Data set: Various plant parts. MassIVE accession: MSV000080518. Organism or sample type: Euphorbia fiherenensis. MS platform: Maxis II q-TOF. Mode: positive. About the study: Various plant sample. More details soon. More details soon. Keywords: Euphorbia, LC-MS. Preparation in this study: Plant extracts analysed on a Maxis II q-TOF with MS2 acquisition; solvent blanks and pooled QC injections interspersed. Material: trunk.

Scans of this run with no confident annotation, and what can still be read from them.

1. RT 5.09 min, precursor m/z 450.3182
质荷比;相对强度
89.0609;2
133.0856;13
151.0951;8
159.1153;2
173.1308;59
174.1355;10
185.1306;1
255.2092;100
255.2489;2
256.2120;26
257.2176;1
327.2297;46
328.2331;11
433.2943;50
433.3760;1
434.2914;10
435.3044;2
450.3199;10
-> Tentatively CC(C)c1ccc2c(c1)CCC1C(C)(C(=O)OCCOCCOCCO)CCCC21C (C26H40O5, [M+NH4]+).
Peak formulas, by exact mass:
m/z 450.3199 precursor
m/z 434.2914 C25H40NO5+ (CH4 lost)
m/z 433.2943 C26H41O5+ (NH3 lost)
m/z 255.2092 C19H27+ (C7H17NO5 lost)
m/z 173.1308 C13H17+
m/z 151.0951 C6H15O4+
Possible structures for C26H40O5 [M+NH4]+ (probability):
CC(C)c1ccc2c(c1)CCC1C(C)(C(=O)OCCOCCOCCO)CCCC21C: 0.64
not listed: 0.36

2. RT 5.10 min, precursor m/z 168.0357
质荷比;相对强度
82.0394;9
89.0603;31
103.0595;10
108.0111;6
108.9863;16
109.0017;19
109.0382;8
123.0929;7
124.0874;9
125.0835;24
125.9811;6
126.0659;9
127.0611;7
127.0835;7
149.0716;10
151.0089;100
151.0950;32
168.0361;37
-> Losses from the precursor: NH3 to 151.0089.

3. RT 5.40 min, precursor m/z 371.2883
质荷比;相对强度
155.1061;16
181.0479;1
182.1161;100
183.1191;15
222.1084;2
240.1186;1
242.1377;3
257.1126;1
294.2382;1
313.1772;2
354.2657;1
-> Best ion formula, uncertain: C20H39N2O4+.
Peak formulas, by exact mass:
m/z 182.1161 C10H16NO2+ (C10H23NO2 lost)
m/z 155.1061 C9H15O2+

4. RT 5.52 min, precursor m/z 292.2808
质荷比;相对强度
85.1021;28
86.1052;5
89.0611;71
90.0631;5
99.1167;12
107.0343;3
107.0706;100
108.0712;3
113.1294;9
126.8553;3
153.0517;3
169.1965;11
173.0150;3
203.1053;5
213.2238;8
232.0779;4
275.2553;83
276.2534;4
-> Losses from the precursor: NH3 to 275.2553. By mass alone: 89.0611 C4H9O2+, 85.1021 C6H13+.

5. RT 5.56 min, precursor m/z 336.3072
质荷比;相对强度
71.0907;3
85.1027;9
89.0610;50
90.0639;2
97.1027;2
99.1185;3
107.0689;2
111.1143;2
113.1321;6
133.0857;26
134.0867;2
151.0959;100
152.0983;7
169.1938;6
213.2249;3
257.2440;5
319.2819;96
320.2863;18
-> Tentatively Triethylene Glycol Monododecyl Ether, CCCCCCCCCCCCOCCOCCOCCO or a related isomer (C18H38O4, [M+NH4]+). This scan alone may not settle the call.
Peak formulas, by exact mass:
m/z 319.2819 C18H39O4+ (NH3 lost)
m/z 257.2440 C16H33O2+ (C2H9NO2 lost)
m/z 169.1938 C12H25+ (C6H17NO4 lost)
m/z 151.0959 C6H15O4+ (C12H27N lost)
m/z 113.1321 C8H17+
m/z 85.1027 C6H13+
Possible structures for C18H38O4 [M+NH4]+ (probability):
Triethylene Glycol Monododecyl Ether, CCCCCCCCCCCCOCCOCCOCCO: 0.69
not listed: 0.31

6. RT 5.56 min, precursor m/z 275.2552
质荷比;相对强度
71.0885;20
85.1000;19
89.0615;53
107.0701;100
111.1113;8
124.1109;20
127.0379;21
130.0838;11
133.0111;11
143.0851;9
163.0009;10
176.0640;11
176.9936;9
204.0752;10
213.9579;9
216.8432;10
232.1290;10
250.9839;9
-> Best ion formula, uncertain: C16H35O3+.

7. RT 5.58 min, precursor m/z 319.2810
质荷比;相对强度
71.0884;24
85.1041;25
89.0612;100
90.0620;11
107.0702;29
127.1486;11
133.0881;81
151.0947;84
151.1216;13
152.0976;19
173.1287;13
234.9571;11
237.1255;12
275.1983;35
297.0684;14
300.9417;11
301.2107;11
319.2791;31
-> Best ion formula, uncertain: C18H39O4+. Another ion of the same compound would help confirm this.

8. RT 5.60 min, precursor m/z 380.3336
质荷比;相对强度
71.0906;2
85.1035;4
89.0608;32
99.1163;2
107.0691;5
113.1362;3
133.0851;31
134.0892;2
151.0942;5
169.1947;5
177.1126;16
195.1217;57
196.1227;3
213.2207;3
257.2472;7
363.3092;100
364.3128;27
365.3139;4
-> Tentatively 3,6,9,12-Tetraoxatetracosan-1-ol, CCCCCCCCCCCCOCCOCCOCCOCCO or a related isomer (C20H42O5, [M+NH4]+).
Peak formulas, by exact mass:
m/z 363.3092 C20H43O5+ (NH3 lost)
m/z 195.1217 C8H19O5+ (C12H27N lost)
m/z 169.1947 C12H25+
m/z 107.0691 C4H11O3+
Possible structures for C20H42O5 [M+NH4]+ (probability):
3,6,9,12-Tetraoxatetracosan-1-ol, CCCCCCCCCCCCOCCOCCOCCOCCO: 0.58
not listed: 0.42

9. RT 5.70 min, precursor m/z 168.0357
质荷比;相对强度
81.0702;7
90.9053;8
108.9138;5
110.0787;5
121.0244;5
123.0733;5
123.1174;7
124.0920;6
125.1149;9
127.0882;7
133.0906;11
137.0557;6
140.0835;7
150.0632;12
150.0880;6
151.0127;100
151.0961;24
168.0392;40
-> Not annotated.

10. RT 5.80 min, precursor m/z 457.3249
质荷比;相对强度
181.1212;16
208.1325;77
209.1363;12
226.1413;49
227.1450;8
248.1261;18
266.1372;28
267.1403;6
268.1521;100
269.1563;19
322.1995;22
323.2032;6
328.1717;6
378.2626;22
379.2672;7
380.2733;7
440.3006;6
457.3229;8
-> C24H45N2O6+; most likely C24H41NO6 as [M+NH4]+. No structure assigned.
Peak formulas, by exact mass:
m/z 457.3229 precursor
m/z 440.3006 C24H42NO6+ (NH3 lost)
m/z 378.2626 C22H36NO4+ (C2H9NO2 lost)
m/z 328.1717 C16H26NO6+ (C8H19N lost)
m/z 268.1521 C14H22NO4+ (C10H23NO2 lost)
m/z 248.1261 C14H18NO3+
m/z 226.1413 C12H20NO3+
m/z 208.1325 C12H18NO2+
m/z 181.1212 C11H17O2+

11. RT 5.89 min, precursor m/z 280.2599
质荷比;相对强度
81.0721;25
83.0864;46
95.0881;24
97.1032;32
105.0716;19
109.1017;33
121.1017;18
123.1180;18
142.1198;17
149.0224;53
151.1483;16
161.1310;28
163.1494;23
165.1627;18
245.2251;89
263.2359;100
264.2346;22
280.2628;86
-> A weak lead: FA 18:2 amide, C18H33NO, [M+H]+. This scan alone may not settle the call.
Peak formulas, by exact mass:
m/z 280.2628 precursor
m/z 264.2346 C17H30NO+ (CH4 lost)
m/z 263.2359 C18H31O+ (NH3 lost)
m/z 245.2251 C18H29+ (H2O + NH3 lost)
m/z 165.1627 C12H21+ (C6H13NO lost)
m/z 163.1494 C12H19+ (C6H15NO lost)
m/z 151.1483 C11H19+ (C7H15NO lost)
m/z 123.1180 C9H15+ (C9H19NO lost)
m/z 121.1017 C9H13+ (C9H21NO lost)
m/z 109.1017 C8H13+ (C10H21NO lost)
m/z 83.0864 C6H11+ (C12H23NO lost)

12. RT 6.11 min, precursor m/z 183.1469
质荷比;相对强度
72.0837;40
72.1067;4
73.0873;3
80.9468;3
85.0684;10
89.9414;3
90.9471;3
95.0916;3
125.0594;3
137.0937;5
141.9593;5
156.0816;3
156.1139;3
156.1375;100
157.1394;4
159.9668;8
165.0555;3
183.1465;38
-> C10H19N2O+; most likely C10H18N2O as [M+H]+. No structure assigned. This scan alone may not settle the call.
Peak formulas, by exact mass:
m/z 156.1375 C9H18NO+ (HCN lost)
Possible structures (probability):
N-(1-cyano-2-methylpropyl)-3-methylbutanamide, CC(C)CC(=O)NC(C#N)C(C)C as [M+H]+: 0.07
Valrocemide, CCCC(CCC)C(=O)NCC(N)=O as [M+H-H2O]+: 0.04
N-(1-cyano-2-methylpropyl)-2,2-dimethylpropanamide, CC(C)C(C#N)NC(=O)C(C)(C)C as [M+H]+: 0.03
not listed: 0.86

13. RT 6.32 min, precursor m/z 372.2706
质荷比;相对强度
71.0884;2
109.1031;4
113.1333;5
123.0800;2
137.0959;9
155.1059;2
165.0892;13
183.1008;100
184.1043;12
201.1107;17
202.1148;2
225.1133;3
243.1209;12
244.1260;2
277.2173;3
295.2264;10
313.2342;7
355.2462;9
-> By mass alone: 113.1333 C8H17+. Ranked ion formulas (unconfirmed): C20H38NO5+ (79% of fragment height).

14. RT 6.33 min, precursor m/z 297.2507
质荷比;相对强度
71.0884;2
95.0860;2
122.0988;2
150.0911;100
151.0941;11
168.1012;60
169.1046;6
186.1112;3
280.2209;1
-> C17H33N2O2+; most likely C17H29NO2 as [M+NH4]+. No structure assigned.
Peak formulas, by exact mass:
m/z 168.1012 C9H14NO2+ (C8H19N lost)
m/z 150.0911 C9H12NO+ (C8H21NO lost)

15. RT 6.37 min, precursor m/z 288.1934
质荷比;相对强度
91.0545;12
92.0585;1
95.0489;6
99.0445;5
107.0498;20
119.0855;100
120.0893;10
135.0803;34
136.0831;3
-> Best ion formula, uncertain: C18H26NO2+.
Peak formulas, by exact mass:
m/z 135.0803 C9H11O+ (C9H15NO lost)
m/z 119.0855 C9H11+ (C9H15NO2 lost)
m/z 107.0498 C7H7O+ (C11H19NO lost)
m/z 99.0445 C5H7O2+ (C13H19N lost)
m/z 95.0489 C6H7O+ (C12H19NO lost)
m/z 91.0545 C7H7+ (C11H19NO2 lost)
Possible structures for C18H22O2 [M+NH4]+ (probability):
Dicumyl peroxide, CC(C)(OOC(C)(C)c1ccccc1)c1ccccc1: 0.14
not listed: 0.86

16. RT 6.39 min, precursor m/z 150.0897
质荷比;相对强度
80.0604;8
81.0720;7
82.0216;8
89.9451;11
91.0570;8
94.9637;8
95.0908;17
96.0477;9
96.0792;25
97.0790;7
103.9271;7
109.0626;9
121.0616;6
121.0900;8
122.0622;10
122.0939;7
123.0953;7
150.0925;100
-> Best ion formula, uncertain: C9H12NO+. Another ion of the same compound would help confirm this.

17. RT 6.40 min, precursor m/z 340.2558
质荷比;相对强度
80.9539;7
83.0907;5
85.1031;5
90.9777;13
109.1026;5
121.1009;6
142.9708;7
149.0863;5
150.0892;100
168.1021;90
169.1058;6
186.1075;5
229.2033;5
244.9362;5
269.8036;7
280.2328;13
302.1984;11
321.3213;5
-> Losses from the precursor: C2H4O2 to 280.2328. By mass alone: 109.1026 C8H13+.

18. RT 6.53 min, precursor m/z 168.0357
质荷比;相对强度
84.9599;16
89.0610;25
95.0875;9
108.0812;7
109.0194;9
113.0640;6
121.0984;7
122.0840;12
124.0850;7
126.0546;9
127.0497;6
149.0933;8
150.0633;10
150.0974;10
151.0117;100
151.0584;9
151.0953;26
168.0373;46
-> By mass alone: 89.0610 C4H9O2+.

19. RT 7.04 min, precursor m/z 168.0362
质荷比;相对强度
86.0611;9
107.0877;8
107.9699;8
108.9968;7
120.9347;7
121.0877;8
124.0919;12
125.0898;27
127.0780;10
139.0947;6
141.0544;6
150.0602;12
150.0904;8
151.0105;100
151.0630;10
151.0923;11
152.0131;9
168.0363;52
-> Losses from the precursor: NH3 to 151.0105.

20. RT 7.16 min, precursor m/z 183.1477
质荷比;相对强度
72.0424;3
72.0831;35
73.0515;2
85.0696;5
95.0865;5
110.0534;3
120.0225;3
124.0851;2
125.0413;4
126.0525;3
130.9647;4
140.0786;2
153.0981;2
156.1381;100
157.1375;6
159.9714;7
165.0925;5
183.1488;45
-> C10H19N2O+; most likely C10H18N2O as [M+H]+. No structure assigned. This scan alone may not settle the call.
Peak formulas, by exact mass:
m/z 183.1488 precursor
m/z 156.1381 C9H18NO+ (HCN lost)
m/z 95.0865 C7H11+ (C3H8N2O lost)
Possible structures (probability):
N-(1-cyano-2-methylpropyl)-3-methylbutanamide, CC(C)CC(=O)NC(C#N)C(C)C as [M+H]+: 0.07
Valrocemide, CCCC(CCC)C(=O)NCC(N)=O as [M+H-H2O]+: 0.04
N-(1-cyano-2-methylpropyl)-2,2-dimethylpropanamide, CC(C)C(C#N)NC(=O)C(C)(C)C as [M+H]+: 0.03
not listed: 0.86

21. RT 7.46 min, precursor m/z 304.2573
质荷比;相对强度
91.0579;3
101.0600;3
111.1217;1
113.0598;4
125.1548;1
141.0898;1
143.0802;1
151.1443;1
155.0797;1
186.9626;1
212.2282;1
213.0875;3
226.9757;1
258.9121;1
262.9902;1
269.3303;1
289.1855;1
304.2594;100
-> Best ion formula, uncertain: C18H35NNaO+. Another ion of the same compound would help confirm this.

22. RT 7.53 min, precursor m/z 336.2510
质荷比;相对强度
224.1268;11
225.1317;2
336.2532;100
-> Composition C20H34NO3+; not identified further.
Peak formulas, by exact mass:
m/z 336.2532 precursor
m/z 224.1268 C12H18NO3+ (C8H16 lost)

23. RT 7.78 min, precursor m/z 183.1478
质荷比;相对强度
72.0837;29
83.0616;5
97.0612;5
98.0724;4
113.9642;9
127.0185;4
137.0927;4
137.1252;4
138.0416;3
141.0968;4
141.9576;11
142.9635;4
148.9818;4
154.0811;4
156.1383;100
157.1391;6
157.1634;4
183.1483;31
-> C10H19N2O+; most likely C10H18N2O as [M+H]+. No structure assigned. This scan alone may not settle the call.
Peak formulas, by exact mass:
m/z 183.1483 precursor
m/z 156.1383 C9H18NO+ (HCN lost)
m/z 83.0616 C4H7N2+ (C6H12O lost)
Possible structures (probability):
N-(1-cyano-2-methylpropyl)-3-methylbutanamide, CC(C)CC(=O)NC(C#N)C(C)C as [M+H]+: 0.07
Valrocemide, CCCC(CCC)C(=O)NCC(N)=O as [M+H-H2O]+: 0.04
N-(1-cyano-2-methylpropyl)-2,2-dimethylpropanamide, CC(C)C(C#N)NC(=O)C(C)(C)C as [M+H]+: 0.03
not listed: 0.86

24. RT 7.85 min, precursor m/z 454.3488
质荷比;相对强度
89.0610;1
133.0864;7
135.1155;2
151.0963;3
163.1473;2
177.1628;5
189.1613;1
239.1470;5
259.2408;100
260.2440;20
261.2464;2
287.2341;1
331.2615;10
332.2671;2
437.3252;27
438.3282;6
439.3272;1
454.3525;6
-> C26H48NO5+; most likely C26H44O5 as [M+NH4]+. No structure assigned.
Peak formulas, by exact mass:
m/z 454.3525 precursor
m/z 437.3252 C26H45O5+ (NH3 lost)
m/z 259.2408 C19H31+ (C7H17NO5 lost)
m/z 177.1628 C13H21+
Possible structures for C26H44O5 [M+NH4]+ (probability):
CC(C)C1=CC2CCC3C(C)(C(=O)OCCOCCOCCO)CCCC3(C)C2CC1 (in silico): 0.10
not listed: 0.90

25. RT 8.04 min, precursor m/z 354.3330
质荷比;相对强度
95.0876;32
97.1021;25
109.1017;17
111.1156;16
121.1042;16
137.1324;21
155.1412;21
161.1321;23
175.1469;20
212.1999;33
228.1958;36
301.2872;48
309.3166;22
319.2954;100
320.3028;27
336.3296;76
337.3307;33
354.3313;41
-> Composition C22H44NO2+; not identified further. This scan alone may not settle the call.
Peak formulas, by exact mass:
m/z 319.2954 C22H39O+ (H2O + NH3 lost)
m/z 309.3166 C21H41O+ (CH3NO lost)
m/z 301.2872 C22H37+ (2 H2O + NH3 lost)
m/z 228.1958 C13H26NO2+ (C9H18 lost)
m/z 212.1999 C13H26NO+ (C9H18O lost)
m/z 175.1469 C13H19+ (C9H25NO2 lost)
m/z 161.1321 C12H17+ (C10H27NO2 lost)
m/z 155.1412 C10H19O+ (C12H25NO lost)
m/z 137.1324 C10H17+
m/z 111.1156 C8H15+
m/z 109.1017 C8H13+
m/z 97.1021 C7H13+
